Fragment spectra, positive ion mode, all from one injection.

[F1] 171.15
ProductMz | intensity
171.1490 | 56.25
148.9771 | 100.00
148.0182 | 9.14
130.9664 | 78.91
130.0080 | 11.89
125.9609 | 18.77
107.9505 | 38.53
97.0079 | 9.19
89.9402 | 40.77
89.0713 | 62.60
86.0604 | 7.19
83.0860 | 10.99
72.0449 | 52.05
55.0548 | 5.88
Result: Fragments with one fitting formula: 89.0713 C3H9N2O+, 86.0604 C4H8NO+, 83.0860 C6H11+, 72.0449 C3H6NO+, 55.0548 C4H7+. Formula: undetermined. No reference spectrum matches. Eluted at 2.7 min.

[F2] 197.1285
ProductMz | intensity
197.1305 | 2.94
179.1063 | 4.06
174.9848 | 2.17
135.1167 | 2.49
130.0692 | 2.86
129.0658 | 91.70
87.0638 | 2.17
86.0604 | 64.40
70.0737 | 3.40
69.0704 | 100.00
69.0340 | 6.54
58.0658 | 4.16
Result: Fragments with one fitting formula: 129.0658 C5H9N2O2+, 86.0604 C4H8NO+, 69.0704 C5H9+, 69.0340 C4H5O+. Formula: undetermined. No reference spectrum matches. Eluted at 2.8 min.

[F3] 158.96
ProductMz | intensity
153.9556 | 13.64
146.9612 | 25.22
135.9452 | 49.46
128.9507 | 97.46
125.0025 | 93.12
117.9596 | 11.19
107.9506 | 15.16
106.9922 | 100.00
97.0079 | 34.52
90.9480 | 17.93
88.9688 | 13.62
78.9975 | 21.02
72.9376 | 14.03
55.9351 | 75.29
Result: Reads as inorganic or metal-containing ion. Estimated probability 0.80. Eluted at 2.7 min.

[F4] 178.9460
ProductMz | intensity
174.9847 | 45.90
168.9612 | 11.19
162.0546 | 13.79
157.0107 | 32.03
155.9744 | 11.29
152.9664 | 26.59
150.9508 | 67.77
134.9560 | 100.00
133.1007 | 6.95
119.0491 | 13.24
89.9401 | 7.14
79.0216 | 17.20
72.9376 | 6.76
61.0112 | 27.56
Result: Reads as inorganic or metal-containing ion. Estimated probability 0.80. Eluted at 2.8 min.

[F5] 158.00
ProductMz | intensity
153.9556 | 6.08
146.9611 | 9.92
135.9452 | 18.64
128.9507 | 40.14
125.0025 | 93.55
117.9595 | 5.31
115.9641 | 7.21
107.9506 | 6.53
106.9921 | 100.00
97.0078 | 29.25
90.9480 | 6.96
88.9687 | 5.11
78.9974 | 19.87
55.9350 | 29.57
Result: Reads as inorganic or metal-containing ion. Estimated probability 0.80. Eluted at 2.8 min.

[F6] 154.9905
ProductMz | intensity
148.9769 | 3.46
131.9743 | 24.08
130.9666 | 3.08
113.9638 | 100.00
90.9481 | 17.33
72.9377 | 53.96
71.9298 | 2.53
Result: Reads as inorganic or metal-containing ion. Estimated probability 0.80. Eluted at 2.7 min.

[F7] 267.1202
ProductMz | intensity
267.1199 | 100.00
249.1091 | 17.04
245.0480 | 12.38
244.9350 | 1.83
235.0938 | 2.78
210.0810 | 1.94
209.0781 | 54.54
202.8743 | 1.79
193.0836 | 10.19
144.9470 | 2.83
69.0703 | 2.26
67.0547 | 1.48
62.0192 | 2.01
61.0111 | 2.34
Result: Formula: undetermined. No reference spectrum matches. Eluted at 2.7 min.

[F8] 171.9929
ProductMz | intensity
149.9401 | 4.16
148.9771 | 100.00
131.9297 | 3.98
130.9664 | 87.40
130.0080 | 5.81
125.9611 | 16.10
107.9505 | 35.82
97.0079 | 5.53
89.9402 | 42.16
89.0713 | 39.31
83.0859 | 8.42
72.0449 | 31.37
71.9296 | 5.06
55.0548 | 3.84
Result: Reads as inorganic or metal-containing ion. Estimated probability 0.80. Eluted at 2.8 min.

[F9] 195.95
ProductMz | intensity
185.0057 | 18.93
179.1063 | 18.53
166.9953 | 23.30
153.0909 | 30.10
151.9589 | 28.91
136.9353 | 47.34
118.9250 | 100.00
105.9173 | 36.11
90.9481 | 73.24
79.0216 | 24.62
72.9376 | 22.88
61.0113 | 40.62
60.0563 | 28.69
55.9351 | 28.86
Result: Reads as inorganic or metal-containing ion. Estimated probability 0.80. Eluted at 2.7 min.

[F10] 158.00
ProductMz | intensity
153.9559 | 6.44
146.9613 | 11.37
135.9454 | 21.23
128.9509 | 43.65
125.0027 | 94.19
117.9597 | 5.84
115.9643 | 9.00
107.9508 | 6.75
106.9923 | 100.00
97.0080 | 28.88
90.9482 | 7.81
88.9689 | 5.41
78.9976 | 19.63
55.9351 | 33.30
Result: Reads as inorganic or metal-containing ion. Estimated probability 0.80. Eluted at 2.7 min.

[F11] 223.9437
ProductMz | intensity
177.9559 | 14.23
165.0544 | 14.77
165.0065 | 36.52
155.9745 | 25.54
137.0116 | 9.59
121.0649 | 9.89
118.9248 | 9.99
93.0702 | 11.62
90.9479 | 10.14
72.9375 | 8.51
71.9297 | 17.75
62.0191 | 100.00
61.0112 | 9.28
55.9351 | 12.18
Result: Reads as inorganic or metal-containing ion. Estimated probability 0.80. Eluted at 2.7 min.

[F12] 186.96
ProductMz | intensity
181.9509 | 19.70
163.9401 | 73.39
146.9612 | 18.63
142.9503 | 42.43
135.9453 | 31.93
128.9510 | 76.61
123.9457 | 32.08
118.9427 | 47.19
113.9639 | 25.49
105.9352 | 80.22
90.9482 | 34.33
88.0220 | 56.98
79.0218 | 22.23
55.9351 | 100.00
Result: Reads as inorganic or metal-containing ion. Estimated probability 0.80. Eluted at 2.7 min.

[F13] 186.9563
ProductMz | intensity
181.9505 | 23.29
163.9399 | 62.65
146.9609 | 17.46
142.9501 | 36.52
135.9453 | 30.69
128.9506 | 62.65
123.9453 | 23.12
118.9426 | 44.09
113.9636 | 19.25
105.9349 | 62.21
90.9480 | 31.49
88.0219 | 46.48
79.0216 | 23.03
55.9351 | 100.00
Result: Reads as inorganic or metal-containing ion. Estimated probability 0.80. Eluted at 2.8 min.

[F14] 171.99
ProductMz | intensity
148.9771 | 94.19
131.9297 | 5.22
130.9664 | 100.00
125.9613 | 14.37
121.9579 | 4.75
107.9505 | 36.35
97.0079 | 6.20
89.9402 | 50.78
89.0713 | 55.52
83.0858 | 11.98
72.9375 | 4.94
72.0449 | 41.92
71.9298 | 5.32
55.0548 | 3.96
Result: Reads as inorganic or metal-containing ion. Estimated probability 0.80. Eluted at 2.6 min.

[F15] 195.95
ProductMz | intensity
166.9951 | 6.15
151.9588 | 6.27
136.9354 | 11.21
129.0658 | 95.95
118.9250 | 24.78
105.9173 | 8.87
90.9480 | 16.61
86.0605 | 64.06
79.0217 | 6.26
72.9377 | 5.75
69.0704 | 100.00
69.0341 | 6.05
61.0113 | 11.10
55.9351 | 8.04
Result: Formula: undetermined. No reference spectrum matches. Eluted at 2.7 min.

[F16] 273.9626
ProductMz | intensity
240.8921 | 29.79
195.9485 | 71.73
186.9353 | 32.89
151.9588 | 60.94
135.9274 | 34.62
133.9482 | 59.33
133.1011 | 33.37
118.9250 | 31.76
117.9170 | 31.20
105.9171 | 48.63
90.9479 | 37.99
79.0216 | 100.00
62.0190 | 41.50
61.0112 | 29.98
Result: Reads as inorganic or metal-containing ion. Estimated probability 0.80. Eluted at 2.7 min.

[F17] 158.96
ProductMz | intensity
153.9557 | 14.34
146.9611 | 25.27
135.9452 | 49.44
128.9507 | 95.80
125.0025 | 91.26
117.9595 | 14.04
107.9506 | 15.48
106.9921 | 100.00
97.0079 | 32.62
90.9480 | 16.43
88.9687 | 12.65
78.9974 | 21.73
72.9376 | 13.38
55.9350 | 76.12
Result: Reads as inorganic or metal-containing ion. Estimated probability 0.80. Eluted at 2.8 min.

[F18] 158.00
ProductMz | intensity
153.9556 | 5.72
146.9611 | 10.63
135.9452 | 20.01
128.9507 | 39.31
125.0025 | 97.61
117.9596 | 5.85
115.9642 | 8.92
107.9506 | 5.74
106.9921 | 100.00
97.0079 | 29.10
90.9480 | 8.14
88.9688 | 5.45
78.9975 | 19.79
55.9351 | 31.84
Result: Reads as inorganic or metal-containing ion. Estimated probability 0.80. Eluted at 2.7 min.

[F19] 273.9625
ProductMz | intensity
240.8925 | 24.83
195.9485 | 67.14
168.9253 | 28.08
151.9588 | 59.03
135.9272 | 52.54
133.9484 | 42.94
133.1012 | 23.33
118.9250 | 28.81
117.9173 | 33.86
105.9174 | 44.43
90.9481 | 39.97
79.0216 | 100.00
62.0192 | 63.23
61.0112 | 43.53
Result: Reads as inorganic or metal-containing ion. Estimated probability 0.80. Eluted at 2.8 min.

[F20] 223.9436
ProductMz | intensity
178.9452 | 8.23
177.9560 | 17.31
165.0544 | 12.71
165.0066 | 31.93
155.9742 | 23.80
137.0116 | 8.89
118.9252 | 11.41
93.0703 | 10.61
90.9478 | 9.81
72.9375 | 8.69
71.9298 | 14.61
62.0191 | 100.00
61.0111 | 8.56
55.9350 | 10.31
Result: Reads as inorganic or metal-containing ion. Estimated probability 0.80. Eluted at 2.8 min.

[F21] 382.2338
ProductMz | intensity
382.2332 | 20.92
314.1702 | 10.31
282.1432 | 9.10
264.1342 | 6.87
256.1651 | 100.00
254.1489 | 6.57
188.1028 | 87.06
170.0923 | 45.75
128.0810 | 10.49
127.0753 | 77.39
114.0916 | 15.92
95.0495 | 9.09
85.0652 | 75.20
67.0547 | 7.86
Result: Fragments with one fitting formula: 170.0923 C7H12N3O2+, 127.0753 C7H11O2+, 114.0916 C6H12NO+, 95.0495 C6H7O+, 85.0652 C5H9O+, 67.0547 C5H7+. Formula: undetermined. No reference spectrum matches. Eluted at 2.7 min.

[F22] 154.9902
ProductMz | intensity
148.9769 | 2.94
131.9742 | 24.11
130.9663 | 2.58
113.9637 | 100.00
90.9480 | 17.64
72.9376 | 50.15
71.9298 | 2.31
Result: Reads as inorganic or metal-containing ion. Estimated probability 0.80. Eluted at 2.8 min.

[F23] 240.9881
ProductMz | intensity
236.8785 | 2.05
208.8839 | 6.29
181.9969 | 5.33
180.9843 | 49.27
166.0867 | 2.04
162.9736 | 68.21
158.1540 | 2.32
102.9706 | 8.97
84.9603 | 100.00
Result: Reads as inorganic or metal-containing ion. Estimated probability 0.80. Eluted at 2.7 min.

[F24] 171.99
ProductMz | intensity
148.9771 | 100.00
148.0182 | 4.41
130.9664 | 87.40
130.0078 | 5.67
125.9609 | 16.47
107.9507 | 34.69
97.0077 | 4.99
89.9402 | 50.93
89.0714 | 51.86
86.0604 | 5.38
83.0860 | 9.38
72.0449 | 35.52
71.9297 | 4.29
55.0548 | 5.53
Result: Reads as inorganic or metal-containing ion. Estimated probability 0.80. Eluted at 2.8 min.

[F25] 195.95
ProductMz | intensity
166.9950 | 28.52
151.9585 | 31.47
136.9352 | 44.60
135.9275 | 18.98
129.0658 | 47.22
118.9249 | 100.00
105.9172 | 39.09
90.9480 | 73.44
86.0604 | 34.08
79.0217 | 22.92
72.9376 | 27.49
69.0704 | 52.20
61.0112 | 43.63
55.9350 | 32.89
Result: Likely iron adduct ion: FeC4H4N4S+. Estimated probability 0.97. Eluted at 2.8 min.

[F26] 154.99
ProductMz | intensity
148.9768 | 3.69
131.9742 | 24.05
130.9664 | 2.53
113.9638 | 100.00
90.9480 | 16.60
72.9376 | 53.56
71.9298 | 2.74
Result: Reads as inorganic or metal-containing ion. Estimated probability 0.80. Eluted at 2.7 min.

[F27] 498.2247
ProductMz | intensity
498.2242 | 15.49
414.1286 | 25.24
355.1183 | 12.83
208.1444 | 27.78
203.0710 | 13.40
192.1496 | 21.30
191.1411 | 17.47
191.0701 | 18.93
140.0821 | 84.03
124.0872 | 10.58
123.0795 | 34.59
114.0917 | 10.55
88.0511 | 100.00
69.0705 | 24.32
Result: Fragments with one fitting formula: 140.0821 C6H10N3O+, 124.0872 C6H10N3+, 114.0917 C6H12NO+, 69.0705 C5H9+. Formula: undetermined. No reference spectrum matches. Eluted at 2.7 min.

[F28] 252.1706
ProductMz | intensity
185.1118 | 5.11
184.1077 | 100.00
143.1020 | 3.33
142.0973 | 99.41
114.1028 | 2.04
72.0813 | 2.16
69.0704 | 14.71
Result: Fragments with one fitting formula: 142.0973 C6H12N3O+, 69.0704 C5H9+. Formula: undetermined. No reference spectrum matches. Eluted at 2.8 min.

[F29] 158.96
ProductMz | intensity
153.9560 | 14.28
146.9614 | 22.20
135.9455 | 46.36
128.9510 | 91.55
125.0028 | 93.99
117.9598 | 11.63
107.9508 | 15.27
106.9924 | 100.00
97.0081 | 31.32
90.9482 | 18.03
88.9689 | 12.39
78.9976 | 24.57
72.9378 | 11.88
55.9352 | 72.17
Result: Reads as inorganic or metal-containing ion. Estimated probability 0.80. Eluted at 2.7 min.

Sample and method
Sample origin: Euphorbiaceae
Acquired on: Q-Exactive Plus
Preparation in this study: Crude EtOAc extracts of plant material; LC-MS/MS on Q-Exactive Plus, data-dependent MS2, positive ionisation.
Setting: New Caledonia
Material: plant crude extract
Method: Q-Exactive Plus, ddMS2, positive mode
Extract: ethyl acetate
Study: New Caledonian Euphorbiaceae part2
